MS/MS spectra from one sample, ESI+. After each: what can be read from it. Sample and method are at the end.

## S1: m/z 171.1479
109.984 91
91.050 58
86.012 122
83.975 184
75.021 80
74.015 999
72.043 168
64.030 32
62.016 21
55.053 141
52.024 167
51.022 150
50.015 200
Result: The ion is C9H19N2O+. A better scan would help confirm this. tR 1.6 min.

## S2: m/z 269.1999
168.072 256
167.068 145
156.081 84 C11H10N+
129.067 97
107.059 999 C6H7N2+
93.056 150
92.049 133 C6H6N+
91.038 97
90.042 98
80.049 594 C5H6N+
66.046 242
65.038 80 C5H5+
54.042 80
53.038 353 C4H5+
Result: Likely 6PPD, CC(C)CC(C)Nc1ccc(Nc2ccccc2)cc1 (C18H24N2, [M+H]+). Likely class: Organonitrogen compounds. tR 1.8 min.
Ranked candidates for C18H24N2 [M+H]+: 87% 6PPD, CC(C)CC(C)Nc1ccc(Nc2ccccc2)cc1; 4% 4-N-hexan-2-yl-1-N-phenylbenzene-1,4-diamine, CCCCC(C)Nc1ccc(Nc2ccccc2)cc1; 9% not listed

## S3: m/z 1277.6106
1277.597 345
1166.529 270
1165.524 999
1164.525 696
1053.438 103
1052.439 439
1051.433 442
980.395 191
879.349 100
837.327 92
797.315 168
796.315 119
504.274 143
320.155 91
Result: [M+Na]+ of C62H86N12O16; probably Actinomycin D-CD, CCC(C)C1NC(=O)C(NC(=O)c2cccc3oc4c(C)c(=O)c(N)c(C(=O)NC5C(=O)NC(C(C)C)C(=O)N6CCCC6C(=O)N(C)CC(=O)N(C)C(C(C)C)C(=O)OC5C)c-4nc23)C(C)OC(=O)C(C(C)C)N(C)C(=O)CN(C)C(=O)C2CCCN2C1=O or a near isomer. tR 2.4 min.
Ranked candidates for C62H86N12O16 [M+Na]+: 16% Actinomycin D, Cc1c2oc3c(C)ccc(C(=O)NC4C(=O)NC(C(C)C)C(=O)N5CCCC5C(=O)N(C)CC(=O)N(C)C(C(C)C)C(=O)OC4C)c3nc-2c(C(=O)NC2C(=O)NC(C(C)C)C(=O)N3CCCC3C(=O)N(C)CC(=O)N(C)C(C(C)C)C(=O)OC2C)c(N)c1=O; 9% Cc1c2oc3c(C)ccc(C(=O)OC(C)C4NC(=O)C(C(C)C)N(C)C(=O)CN(C)C(=O)C5CCCN5C(=O)C(C(C)C)NC4=O)c3nc-2c(C(=O)OC(C)C2NC(=O)C(C(C)C)N(C)C(=O)CN(C)C(=O)C3CCCN3C(=O)C(C(C)C)NC2=O)c(N)c1=O; 6% Cc1c2oc3c(C)ccc(C(=O)NC4C(=O)NC(C(C)C)C(=O)N5CCCC5C(=O)N(C)CC(=O)N(C)C(C(C)C)C(=O)OC4C)c3nc-2c(C(=O)NC2C(=O)CC2OC(=O)C(C(C)C)N(C)C(=O)CN(C)C(=O)C2CCCN2C(=O)C(N)C(C)C)c(N)c1=O; 5% Actinomycin D-CD, CCC(C)C1NC(=O)C(NC(=O)c2cccc3oc4c(C)c(=O)c(N)c(C(=O)NC5C(=O)NC(C(C)C)C(=O)N6CCCC6C(=O)N(C)CC(=O)N(C)C(C(C)C)C(=O)OC5C)c-4nc23)C(C)OC(=O)C(C(C)C)N(C)C(=O)CN(C)C(=O)C2CCCN2C1=O; 64% not listed

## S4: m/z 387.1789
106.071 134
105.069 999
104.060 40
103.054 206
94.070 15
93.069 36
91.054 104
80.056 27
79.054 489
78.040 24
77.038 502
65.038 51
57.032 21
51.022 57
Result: Ranked ion formulas (unconfirmed): C22H27O6+ 0.80. Under C22H27O6+: fragment formulas: 105.069 C8H9+, 103.054 C8H7+, 91.054 C7H7+, 79.054 C6H7+, 77.038 C6H5+, 65.038 C5H5+, 51.022 C4H3+. tR 1.9 min.

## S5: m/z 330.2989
297.094 85
262.815 325
172.113 82
117.069 105 C9H9+
91.052 94 C7H7+
88.072 200
87.043 999 C4H7O2+
79.051 123
71.067 88
70.064 269 C4H8N+
66.047 104
58.062 115
57.070 884 C4H9+
55.018 89 C3H3O+
Result: C19H40NO3+; most likely C19H39NO3 as [M+H]+. No structure assigned. tR 2.1 min.

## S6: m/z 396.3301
352.104 70
204.073 118
192.082 64
141.066 75
129.066 62
128.051 131
105.069 74 C8H9+
89.055 65
85.102 118 C6H13+
83.086 97 C6H11+
79.051 66
77.034 105
71.086 106 C5H11+
57.069 999 C4H9+
Result: C20H46NO6+; most likely C20H42O6 as [M+NH4]+. No structure assigned. A better scan would help confirm this. tR 2.3 min.
Ranked candidates for C20H42O6 [M+NH4]+: 27% 2-[2-[2-[2-(2-decoxyethoxy)ethoxy]ethoxy]ethoxy]ethanol, CCCCCCCCCCOCCOCCOCCOCCOCCO; 4% CCCCCCC(C)CCOCCOCCOCCOCCOCCO; 69% not listed

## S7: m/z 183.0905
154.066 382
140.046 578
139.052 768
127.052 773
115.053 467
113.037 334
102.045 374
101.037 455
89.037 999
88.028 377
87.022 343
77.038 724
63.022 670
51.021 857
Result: The ion is C12H11N2+. A better scan would help confirm this. tR 1.7 min.

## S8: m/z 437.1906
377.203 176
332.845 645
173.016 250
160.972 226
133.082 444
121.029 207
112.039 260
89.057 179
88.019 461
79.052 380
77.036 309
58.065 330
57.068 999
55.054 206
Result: Ion formula probably C24H30NaO6+. A better scan would help confirm this. Some main peaks are unassigned, so the spectrum may be mixed. tR 2.2 min.

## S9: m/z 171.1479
126.043 295
65.312 35
65.037 134
56.013 999 C2H2NO+
Result: C9H19N2O+; most likely C9H18N2O as [M+H]+. No structure assigned. A better scan would help confirm this. tR 1.5 min.

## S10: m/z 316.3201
252.086 94
241.306 67
142.075 74
133.096 87
86.095 64 C5H12N+
74.059 60 C3H8NO+
70.066 479 C4H8N+
68.048 173 C4H6N+
59.076 90
58.073 46
57.069 999 C4H9+
56.048 132 C3H6N+
55.054 59 C4H7+
55.039 108
Result: [M+H]+ of C19H41NO2; a weak lead is 2-[2-hydroxyethyl(pentadecyl)amino]ethanol, CCCCCCCCCCCCCCCN(CCO)CCO or something close to it. Likely class: Organonitrogen compounds. tR 2.2 min.
Ranked candidates for C19H41NO2 [M+H]+: 53% 2-[2-hydroxyethyl(pentadecyl)amino]ethanol, CCCCCCCCCCCCCCCN(CCO)CCO; 47% not listed

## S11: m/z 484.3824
430.970 48
320.964 43
246.124 31
221.107 29
168.076 49
89.059 239 C4H9O2+
87.040 58
85.096 42
73.061 86
71.084 281 C5H11+
69.068 63 C5H9+
58.073 104
57.069 999 C4H9+
55.054 236 C4H7+
Result: C24H54NO8+; most likely C24H50O8 as [M+NH4]+. No structure assigned. Likely class: Organooxygen compounds. tR 2.3 min.
Ranked candidates for C24H50O8 [M+NH4]+: 50% CCCCCCCCCCOCCOCCOCCOCCOCCOCCOCCO; 5% CC(C)CCCCCCCOCCOCCOCCOCCOCCOCCOCCO; 4% CCCCCCCCOCCOCCOCCOCCOCCOCCOCCOCC; 41% not listed

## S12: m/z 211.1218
167.069 505
166.063 244
140.052 261
139.054 513 C11H7+ (C3H8N2 lost)
128.060 195
128.046 160
117.057 156
115.053 360 C9H7+ (C5H8N2 lost)
91.053 332 C7H7+
89.038 133 C7H5+
77.038 585 C6H5+
65.038 389 C5H5+
51.023 999 C4H3+
50.013 183
Result: C14H15N2+; most likely C14H14N2 as [M+H]+. No structure assigned. tR 1.8 min.
Ranked candidates for C14H14N2 [M+H]+: 7% N,N-diphenylaziridin-1-amine, c1ccc(N(c2ccccc2)N2CC2)cc1; 5% 2-ethenyl-1,1-diphenylhydrazine, C=CNN(c1ccccc1)c1ccccc1; 88% not listed

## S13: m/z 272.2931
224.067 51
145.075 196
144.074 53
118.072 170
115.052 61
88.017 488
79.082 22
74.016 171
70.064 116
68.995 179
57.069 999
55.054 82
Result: Ion formula probably C17H38NO+. A better scan would help confirm this. tR 2.3 min.

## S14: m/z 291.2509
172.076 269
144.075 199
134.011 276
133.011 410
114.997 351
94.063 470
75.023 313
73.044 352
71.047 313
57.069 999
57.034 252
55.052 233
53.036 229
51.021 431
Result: Ion formula probably C16H35O4+. A better scan would help confirm this. Some main peaks are unassigned, so the spectrum may be mixed. tR 2.4 min.

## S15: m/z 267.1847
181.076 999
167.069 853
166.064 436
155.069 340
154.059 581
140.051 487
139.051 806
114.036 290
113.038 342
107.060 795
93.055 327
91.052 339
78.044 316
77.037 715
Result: Ion formula probably C18H23N2+. Some main peaks are unassigned, so the spectrum may be mixed. tR 1.8 min.

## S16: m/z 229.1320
121.040 73 C6H5N2O+
117.055 114
115.051 114
107.059 160 C6H7N2+
103.052 466
93.044 70 C5H5N2+
92.046 78
91.053 999 C7H7+
81.044 349 C4H5N2+
80.047 141
77.039 456 C6H5+
65.038 165 C5H5+
55.016 77
54.033 711 C3H4N+
Result: C14H17N2O+; most likely C14H16N2O as [M+H]+. No structure assigned. tR 1.7 min.
Ranked candidates for C14H16N2O [M+H]+: 13% 1-(3-cyclopropylimidazol-4-yl)-2-phenylethanol, OC(Cc1ccccc1)c1cncn1C1CC1; 87% not listed

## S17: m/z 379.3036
338.119 26
234.084 39
204.087 92
148.902 25
140.985 54
133.040 36
118.062 69
117.052 35
116.057 56
71.083 207
71.048 74 C4H7O+
58.073 72
57.069 999 C4H9+
55.052 396
Result: Ion formula probably C20H43O6+. Another ion of the same compound would help confirm this. tR 2.4 min.

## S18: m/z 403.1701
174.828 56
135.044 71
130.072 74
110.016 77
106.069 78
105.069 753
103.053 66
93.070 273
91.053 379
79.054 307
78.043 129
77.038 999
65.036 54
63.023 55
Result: Ranked ion formulas (unconfirmed): C20H28NaO7+ 0.14. By mass alone: 93.070 C7H9+, 79.054 C6H7+, 63.023 C5H3+. tR 1.6 min.

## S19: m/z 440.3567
312.335 50
203.053 44
182.083 44
166.065 78
99.042 41 C5H7O2+
88.019 44
86.101 79
85.096 83
71.084 117 C5H11+
69.030 55
58.072 143
57.069 999 C4H9+
56.059 62
55.052 180
Result: [M+NH4]+ of C22H46O7; a weak lead is CCCCCCCCCCOCCOCCOCCOCCOCCOCCO or something close to it. A better scan would help confirm this. tR 2.3 min.
Ranked candidates for C22H46O7 [M+NH4]+: 65% CCCCCCCCCCOCCOCCOCCOCCOCCOCCO; 35% not listed

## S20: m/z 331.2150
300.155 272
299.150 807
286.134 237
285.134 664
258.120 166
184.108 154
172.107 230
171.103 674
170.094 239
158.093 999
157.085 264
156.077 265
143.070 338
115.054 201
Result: Ion formula probably C23H27N2+. A better scan would help confirm this. Some main peaks are unassigned, so the spectrum may be mixed. tR 1.7 min.

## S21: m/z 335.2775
235.111 90
209.108 111
165.966 166
144.063 263
139.051 190
91.054 174 C7H7+
89.061 193
89.035 133
79.054 100 C6H7+
77.038 88 C6H5+
71.082 221
67.054 180 C5H7+
57.069 999 C4H9+
55.052 243
Result: C18H39O5+; most likely C18H38O5 as [M+H]+. No structure assigned. tR 2.4 min.
Ranked candidates for C18H38O5 [M+H]+: 44% 2-[2-[2-(2-decoxyethoxy)ethoxy]ethoxy]ethanol, CCCCCCCCCCOCCOCCOCCOCCO; 56% not listed

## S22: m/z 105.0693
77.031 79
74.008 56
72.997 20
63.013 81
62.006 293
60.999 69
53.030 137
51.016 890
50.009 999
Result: The ion is C8H9+. Some main peaks are unassigned, so the spectrum may be mixed. tR 1.9 min.

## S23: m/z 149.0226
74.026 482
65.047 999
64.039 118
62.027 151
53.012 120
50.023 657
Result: Ion formula probably C8H5O3+. Some main peaks are unassigned, so the spectrum may be mixed. tR 2.0 min.

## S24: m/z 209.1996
176.062 28
168.071 24
166.060 25
128.046 53
127.050 101
105.037 50
89.038 52 C7H5+
78.040 77
77.038 183 C6H5+
65.036 55
56.054 117
55.053 999 C4H7+
53.038 53 C4H5+
51.941 16
Result: The ion is C13H25N2+. A better scan would help confirm this. tR 1.5 min.

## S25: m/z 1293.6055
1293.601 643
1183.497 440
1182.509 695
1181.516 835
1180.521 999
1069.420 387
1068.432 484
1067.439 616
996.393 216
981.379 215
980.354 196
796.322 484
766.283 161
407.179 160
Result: C62H86N12NaO17+; most likely C62H86N12O17 as [M+Na]+. No structure assigned. Likely class: Peptidomimetics. Another ion of the same compound would help confirm this. tR 2.2 min.

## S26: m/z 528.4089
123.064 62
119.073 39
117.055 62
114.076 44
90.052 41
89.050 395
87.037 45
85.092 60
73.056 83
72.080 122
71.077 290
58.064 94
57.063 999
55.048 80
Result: Ion formula probably C26H58NO9+. A better scan would help confirm this. Some main peaks are unassigned, so the spectrum may be mixed. tR 2.3 min.

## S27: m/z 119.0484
75.015 29
74.015 62
65.036 89
63.022 999 C5H3+ (C3H4O lost)
62.014 237
61.005 244
59.065 190
53.936 250
51.021 73
50.015 679
Result: C8H7O+; most likely C8H6O as [M+H]+. No structure assigned. tR 2.2 min.

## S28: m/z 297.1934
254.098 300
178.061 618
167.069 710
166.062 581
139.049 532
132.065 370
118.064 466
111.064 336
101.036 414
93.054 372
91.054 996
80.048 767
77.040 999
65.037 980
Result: Ion formula probably C19H25N2O+. A better scan would help confirm this. Some main peaks are unassigned, so the spectrum may be mixed. tR 1.7 min.

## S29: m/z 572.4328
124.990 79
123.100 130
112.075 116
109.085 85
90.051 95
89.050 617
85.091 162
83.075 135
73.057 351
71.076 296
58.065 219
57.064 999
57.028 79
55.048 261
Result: The ion is C28H62NO10+. A better scan would help confirm this. Some main peaks are unassigned, so the spectrum may be mixed. tR 2.3 min.

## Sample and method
Species: Antarctic bacteria
MS platform: Agilent QTOF
Study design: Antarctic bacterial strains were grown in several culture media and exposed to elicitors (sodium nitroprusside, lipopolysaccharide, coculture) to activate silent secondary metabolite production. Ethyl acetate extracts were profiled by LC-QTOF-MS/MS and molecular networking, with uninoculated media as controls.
Medium: ES
Project: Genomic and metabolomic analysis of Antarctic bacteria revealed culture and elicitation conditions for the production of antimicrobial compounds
